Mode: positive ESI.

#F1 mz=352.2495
72.081:41[C4H10N+] 100.076:100[C5H10NO+] 114.091:26[C6H12NO+] 142.122:35[C8H16NO+] 147.080:28[C10H11O+] 152.107:25[C9H14NO+] 171.149:30 176.142:38[C12H18N+] 196.170:27[C12H22NO+] 197.133:41 213.158:46 214.156:33 222.151:23[C13H20NO2+] 334.249:51
Best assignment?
Tentative composition C20H34NO4+. A better scan would help confirm this. RT = 0.9 min

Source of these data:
Organism or sample type: Eremophila lanceolata
MS platform: micrOTOF-Q II
Preparation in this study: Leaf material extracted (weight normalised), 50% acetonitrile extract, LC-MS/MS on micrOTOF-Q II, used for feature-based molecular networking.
Setting: eremean
Material: leaf extract
Phylogenetic clade: h12
Dataset: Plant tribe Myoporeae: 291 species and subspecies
